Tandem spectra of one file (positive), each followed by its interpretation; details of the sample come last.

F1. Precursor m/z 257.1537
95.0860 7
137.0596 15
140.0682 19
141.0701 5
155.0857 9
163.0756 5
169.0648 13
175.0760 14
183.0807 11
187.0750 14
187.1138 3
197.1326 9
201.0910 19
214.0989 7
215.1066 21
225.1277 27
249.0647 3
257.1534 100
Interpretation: Tentative composition C17H21O2+. Estimated probability 0.76. tR 4.0 min.
Annotated peaks: 257.1534: precursor; 225.1277: C16H17O+ (CH4O lost); 215.1066: C14H15O2+ (C3H6 lost); 214.0989: C14H14O2+•; 201.0910: C13H13O2+ (C4H8 lost); 197.1326: C15H17+ (C2H4O2 lost); 187.0750: C12H11O2+ (C5H10 lost); 183.0807: C13H11O+ (C4H10O lost); 175.0760: C11H11O2+ (C6H10 lost); 169.0648: C12H9O+ (C5H12O lost); 163.0756: C10H11O2+ (C7H10 lost); 155.0857: C12H11+; 95.0860: C7H11+

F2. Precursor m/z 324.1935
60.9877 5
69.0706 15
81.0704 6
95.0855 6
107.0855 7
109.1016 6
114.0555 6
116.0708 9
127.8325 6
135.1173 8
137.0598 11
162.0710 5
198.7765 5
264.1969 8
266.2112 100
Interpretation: Low-mass fragments fit 135.1173 C10H15+, 116.0708 C5H10NO2+, 114.0555 C5H8NO2+, 109.1016 C8H13+, 107.0855 C8H11+, 95.0855 C7H11+, 81.0704 C6H9+, 69.0706 C5H9+. tR 3.6 min.

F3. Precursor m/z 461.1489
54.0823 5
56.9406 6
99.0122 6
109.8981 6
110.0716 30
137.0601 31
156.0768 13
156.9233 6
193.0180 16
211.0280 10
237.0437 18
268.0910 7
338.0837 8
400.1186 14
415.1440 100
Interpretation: Mass differences fit CH2O2 to 415.1440. Low-mass fragments fit 156.0768 C6H10N3O2+, 110.0716 C5H8N3+. tR 3.4 min.

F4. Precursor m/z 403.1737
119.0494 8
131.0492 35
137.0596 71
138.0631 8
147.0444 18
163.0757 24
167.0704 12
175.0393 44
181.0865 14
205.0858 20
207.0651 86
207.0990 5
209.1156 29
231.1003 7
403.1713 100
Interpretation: Ranked ion formulas (unconfirmed): C20H28NaO7+ (96% of fragment height). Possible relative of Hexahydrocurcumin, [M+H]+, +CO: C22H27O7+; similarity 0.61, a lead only. tR 3.6 min.

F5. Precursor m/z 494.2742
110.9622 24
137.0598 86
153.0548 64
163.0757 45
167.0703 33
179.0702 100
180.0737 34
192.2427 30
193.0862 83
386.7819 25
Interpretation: Tentative composition C26H40NO8+. Estimated probability 0.71. tR 3.9 min.
Annotated peaks: 193.0862: C11H13O3+; 179.0702: C10H11O3+; 167.0703: C9H11O3+; 163.0757: C10H11O2+; 153.0548: C8H9O3+

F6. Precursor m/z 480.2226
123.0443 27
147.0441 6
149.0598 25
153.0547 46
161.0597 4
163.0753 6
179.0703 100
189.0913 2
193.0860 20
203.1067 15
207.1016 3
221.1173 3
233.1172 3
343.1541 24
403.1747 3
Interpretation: Tentative composition C24H34NO9+. Estimated probability 0.74. tR 3.8 min.
Annotated peaks: 343.1541: C20H23O5+; 203.1067: C13H15O2+; 193.0860: C11H13O3+; 179.0703: C10H11O3+; 163.0753: C10H11O2+; 153.0547: C8H9O3+; 149.0598: C9H9O2+; 147.0441: C9H7O2+; 123.0443: C7H7O2+

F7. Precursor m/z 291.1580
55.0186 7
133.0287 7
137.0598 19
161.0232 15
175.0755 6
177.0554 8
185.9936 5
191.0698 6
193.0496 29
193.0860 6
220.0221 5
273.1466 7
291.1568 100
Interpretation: Ranked ion formulas (unconfirmed): C12H24ClN4O2+ (73% of fragment height). tR 4.0 min.

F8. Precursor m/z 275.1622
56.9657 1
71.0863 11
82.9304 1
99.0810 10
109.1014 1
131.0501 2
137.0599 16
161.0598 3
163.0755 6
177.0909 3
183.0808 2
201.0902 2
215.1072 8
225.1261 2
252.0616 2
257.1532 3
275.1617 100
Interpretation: Mass differences fit H2O to 257.1532. Low-mass fragments fit 109.1014 C8H13+, 99.0810 C6H11O+, 71.0863 C5H11+. tR 3.6 min.

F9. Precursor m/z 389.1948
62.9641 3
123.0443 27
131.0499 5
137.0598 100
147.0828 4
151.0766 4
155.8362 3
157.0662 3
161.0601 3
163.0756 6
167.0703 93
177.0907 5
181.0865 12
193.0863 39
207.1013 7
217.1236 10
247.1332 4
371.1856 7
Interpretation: C22H29O6+; most likely C22H28O6 as [M+H]+. No structure assigned. Likely class: Diarylheptanoids. Estimated probability 0.72. tR 4.0 min.
Annotated peaks: 371.1856: C22H27O5+ (H2O lost); 217.1236: C14H17O2+; 207.1013: C12H15O3+; 193.0863: C11H13O3+; 181.0865: C10H13O3+; 177.0907: C11H13O2+; 167.0703: C9H11O3+; 163.0756: C10H11O2+; 151.0766: C9H11O2+; 131.0499: C9H7O+; 123.0443: C7H7O2+

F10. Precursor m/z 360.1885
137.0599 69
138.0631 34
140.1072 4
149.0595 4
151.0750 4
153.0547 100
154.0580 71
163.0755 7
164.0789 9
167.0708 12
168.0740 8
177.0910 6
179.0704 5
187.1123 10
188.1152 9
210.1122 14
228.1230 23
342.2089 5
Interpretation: Low-mass fragments fit 167.0708 C9H11O3+, 153.0547 C8H9O3+. tR 3.8 min.

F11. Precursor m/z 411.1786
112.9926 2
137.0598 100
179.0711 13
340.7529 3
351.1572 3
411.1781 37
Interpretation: Tentative composition C22H28NaO6+. Estimated probability 0.78. tR 3.9 min.
Annotated peaks: 411.1781: precursor; 179.0711: C10H11O3+

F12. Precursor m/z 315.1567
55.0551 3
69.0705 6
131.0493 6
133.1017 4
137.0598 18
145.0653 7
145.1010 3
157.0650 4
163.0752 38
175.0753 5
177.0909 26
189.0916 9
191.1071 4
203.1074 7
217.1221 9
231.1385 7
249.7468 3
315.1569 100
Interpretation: Low-mass fragments fit 145.1010 C11H13+, 133.1017 C10H13+, 69.0705 C5H9+. Ranked ion formulas (unconfirmed): C12H28O7P+ (55% of fragment height). tR 4.0 min.

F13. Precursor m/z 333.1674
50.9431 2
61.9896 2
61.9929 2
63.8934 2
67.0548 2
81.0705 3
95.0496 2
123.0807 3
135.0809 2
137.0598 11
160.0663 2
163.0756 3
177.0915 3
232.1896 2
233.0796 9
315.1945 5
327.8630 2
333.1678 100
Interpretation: Tentative composition C17H26NaO5+. Estimated probability 0.74. tR 3.9 min.
Annotated peaks: 333.1678: precursor; 233.0796: C11H14NaO4+; 177.0915: C11H13O2+; 163.0756: C10H11O2+; 135.0809: C9H11O+; 123.0807: C8H11O+; 95.0496: C6H7O+; 81.0705: C6H9+; 67.0548: C5H7+

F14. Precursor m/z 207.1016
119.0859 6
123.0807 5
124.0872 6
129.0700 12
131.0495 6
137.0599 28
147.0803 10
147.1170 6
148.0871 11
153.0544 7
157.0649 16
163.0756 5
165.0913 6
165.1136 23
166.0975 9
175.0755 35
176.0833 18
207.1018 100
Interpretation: Tentatively 5-(4-hydroxy-3-methoxyphenyl)pentanoic acid, COc1cc(CCCCC(=O)O)ccc1O or a related isomer (C12H16O4, [M+H-H2O]+). Estimated probability 0.50. tR 3.7 min.
Annotated peaks: 207.1018: precursor; 176.0833: C11H12O2+•; 175.0755: C11H11O2+ (CH4O lost); 165.0913: C10H13O2+ (C2H2O lost); 163.0756: C10H11O2+ (C2H4O lost); 157.0649: C11H9O+ (CH6O2 lost); 153.0544: C8H9O3+ (C4H6 lost); 147.0803: C10H11O+ (C2H4O2 lost); 131.0495: C9H7O+ (C3H8O2 lost); 129.0700: C10H9+ (C2H6O3 lost); 123.0807: C8H11O+ (C4H4O2 lost); 119.0859: C9H11+ (C3H4O3 lost)
Possible structures for C12H16O4 [M+H-H2O]+ (probability): 5-(4-hydroxy-3-methoxyphenyl)pentanoic acid, COc1cc(CCCCC(=O)O)ccc1O, p=0.23; something else, p=0.77

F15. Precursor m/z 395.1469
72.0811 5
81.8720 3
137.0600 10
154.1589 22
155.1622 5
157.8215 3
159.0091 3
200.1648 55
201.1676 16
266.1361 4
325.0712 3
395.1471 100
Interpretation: Tentative composition C21H24NaO6+. This ion alone may not settle the call. tR 3.5 min.

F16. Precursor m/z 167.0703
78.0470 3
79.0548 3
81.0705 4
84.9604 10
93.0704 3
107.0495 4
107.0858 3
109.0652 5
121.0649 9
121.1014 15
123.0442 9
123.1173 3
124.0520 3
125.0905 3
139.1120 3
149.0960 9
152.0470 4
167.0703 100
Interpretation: C9H11O3+; most likely C9H10O3 as [M+H]+. No structure assigned. Estimated probability 0.82. tR 3.9 min.
Annotated peaks: 167.0703: precursor; 152.0470: C8H8O3+•; 124.0520: C7H8O2+•; 123.0442: C7H7O2+ (C2H4O lost); 121.0649: C8H9O+ (CH2O2 lost); 109.0652: C7H9O+ (C2H2O2 lost); 107.0495: C7H7O+ (C2H4O2 lost); 93.0704: C7H9+ (C2H2O3 lost); 81.0705: C6H9+ (C3H2O3 lost); 79.0548: C6H7+ (C3H4O3 lost); 78.0470: C6H6+•

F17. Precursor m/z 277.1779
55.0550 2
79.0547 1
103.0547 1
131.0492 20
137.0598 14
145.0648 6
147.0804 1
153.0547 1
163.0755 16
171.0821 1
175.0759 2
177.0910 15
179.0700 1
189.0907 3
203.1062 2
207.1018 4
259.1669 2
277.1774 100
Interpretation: Low-mass fragments fit 79.0547 C6H7+. tR 3.6 min.

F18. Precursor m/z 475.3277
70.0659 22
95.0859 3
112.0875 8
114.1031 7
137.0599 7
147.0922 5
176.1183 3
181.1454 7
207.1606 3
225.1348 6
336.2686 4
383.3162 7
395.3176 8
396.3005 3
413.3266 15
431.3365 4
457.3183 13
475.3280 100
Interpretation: Tentative composition C26H43N4O4+. Estimated probability 0.80. tR 4.0 min.
Annotated peaks: 475.3280: precursor; 457.3183: C26H41N4O3+ (H2O lost); 396.3005: C25H38N3O+ (CH5NO3 lost); 336.2686: C24H34N+; 225.1348: C10H17N4O2+; 207.1606: C11H19N4+; 181.1454: C9H17N4+; 176.1183: C10H14N3+; 147.0922: C9H11N2+; 114.1031: C5H12N3+; 112.0875: C5H10N3+; 95.0859: C7H11+; 70.0659: C4H8N+

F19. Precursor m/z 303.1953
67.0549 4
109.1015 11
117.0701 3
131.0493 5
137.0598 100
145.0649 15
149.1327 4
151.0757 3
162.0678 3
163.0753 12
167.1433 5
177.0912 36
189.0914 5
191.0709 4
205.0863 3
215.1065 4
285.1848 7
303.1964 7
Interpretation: [M+H-H2O]+ of C19H28O4; best candidate, uncertain: 5-hydroxy-1-(4-hydroxy-3-methoxyphenyl)dodec-6-en-3-one, CCCCCC=CC(O)CC(=O)CCc1ccc(O)c(OC)c1. Estimated probability 0.68. tR 3.6 min.
Annotated peaks: 303.1964: precursor; 285.1848: C19H25O2+ (H2O lost); 215.1065: C14H15O2+ (C5H12O lost); 189.0914: C12H13O2+; 177.0912: C11H13O2+; 167.1433: C11H19O+; 163.0753: C10H11O2+; 149.1327: C11H17+; 145.0649: C10H9O+; 131.0493: C9H7O+; 109.1015: C8H13+
Possible structures for C19H28O4 [M+H-H2O]+ (probability): 5-hydroxy-1-(4-hydroxy-3-methoxyphenyl)dodec-6-en-3-one, CCCCCC=CC(O)CC(=O)CCc1ccc(O)c(OC)c1, p=0.68; something else, p=0.32

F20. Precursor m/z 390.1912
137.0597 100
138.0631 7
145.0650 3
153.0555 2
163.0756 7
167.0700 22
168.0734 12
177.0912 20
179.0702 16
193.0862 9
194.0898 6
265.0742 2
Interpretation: Tentatively Tetrahydrocurcumin, COc1cc(CCC(=O)CC(=O)CCc2ccc(O)c(OC)c2)ccc1O or a related isomer (C21H24O6, [M+NH4]+). Estimated probability 0.65. tR 3.8 min.
Annotated peaks: 193.0862: C11H13O3+; 179.0702: C10H11O3+; 177.0912: C11H13O2+; 167.0700: C9H11O3+; 163.0756: C10H11O2+
Possible structures for C21H24O6 [M+NH4]+ (probability): Tetrahydrocurcumin, COc1cc(CCC(=O)CC(=O)CCc2ccc(O)c(OC)c2)ccc1O, p=0.25; COc1cccc(CCC(=O)C(O)C(=O)CCc2ccc(O)c(OC)c2)c1, p=0.04; COc1cc(CCC(=O)C=CCCc2cc(O)c(O)c(OC)c2)ccc1O (in silico), p=0.03; something else, p=0.68

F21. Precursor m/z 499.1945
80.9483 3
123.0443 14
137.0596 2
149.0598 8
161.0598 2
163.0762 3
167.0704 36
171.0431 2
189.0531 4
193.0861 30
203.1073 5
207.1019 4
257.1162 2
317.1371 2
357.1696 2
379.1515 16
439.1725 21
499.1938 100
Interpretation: [M+Na]+ of C25H32O9; best candidate, uncertain: COc1cc(CCC(CC(CCc2ccc(O)c(O)c2)OC(C)=O)OC(C)=O)cc(OC)c1O. Likely class: Diarylheptanoids. Estimated probability 0.64. tR 4.0 min.
Annotated peaks: 499.1938: precursor; 439.1725: C23H28NaO7+ (C2H4O2 lost); 379.1515: C21H24NaO5+; 357.1696: C21H25O5+; 317.1371: C16H22NaO5+; 257.1162: C14H18NaO3+; 207.1019: C12H15O3+; 203.1073: C13H15O2+; 193.0861: C11H13O3+; 189.0531: C9H10NaO3+; 167.0704: C9H11O3+; 163.0762: C10H11O2+; 161.0598: C10H9O2+; 149.0598: C9H9O2+; 123.0443: C7H7O2+
Possible structures for C25H32O9 [M+Na]+ (probability): COc1cc(CCC(CC(CCc2ccc(O)c(O)c2)OC(C)=O)OC(C)=O)cc(OC)c1O, p=0.64; something else, p=0.36

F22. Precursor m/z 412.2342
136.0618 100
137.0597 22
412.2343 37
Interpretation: [M+H]+ of C22H29N5O3; best candidate, uncertain: CCCCCC(CC(=O)CCc1ccc(O)c(OC)c1)n1cnc2c(N)ncnc21. Likely class: Imidazopyrimidines. Estimated probability 0.65. tR 3.7 min.
Annotated peaks: 412.2343: precursor; 136.0618: C5H6N5+
Possible structures for C22H29N5O3 [M+H]+ (probability): CCCCCC(CC(=O)CCc1ccc(O)c(OC)c1)n1cnc2c(N)ncnc21, p=0.65; something else, p=0.35

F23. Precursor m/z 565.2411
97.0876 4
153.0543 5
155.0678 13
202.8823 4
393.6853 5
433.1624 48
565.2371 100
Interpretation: Ranked ion formulas (unconfirmed): C30H38NaO9+ (67% of fragment height). tR 3.7 min.

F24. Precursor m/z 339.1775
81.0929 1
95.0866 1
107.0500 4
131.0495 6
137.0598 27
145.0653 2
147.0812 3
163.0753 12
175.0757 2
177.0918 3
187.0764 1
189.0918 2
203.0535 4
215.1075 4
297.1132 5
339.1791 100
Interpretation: Ranked ion formulas (unconfirmed): C16H26F3O4+ (81% of fragment height). tR 3.5 min.

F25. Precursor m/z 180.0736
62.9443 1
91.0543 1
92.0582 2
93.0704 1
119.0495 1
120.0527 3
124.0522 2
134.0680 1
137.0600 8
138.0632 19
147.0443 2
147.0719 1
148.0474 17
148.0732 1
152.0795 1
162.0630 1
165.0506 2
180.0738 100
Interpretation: Mass differences fit CH4O to 148.0474, C2H2O to 138.0632, C2H4O2 to 120.0527. tR 3.6 min.

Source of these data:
Source given for the study: Homo sapiens
Instrument: Q Exactive
Extract: methanol-water (1:1)
Material: food: ginger
Method: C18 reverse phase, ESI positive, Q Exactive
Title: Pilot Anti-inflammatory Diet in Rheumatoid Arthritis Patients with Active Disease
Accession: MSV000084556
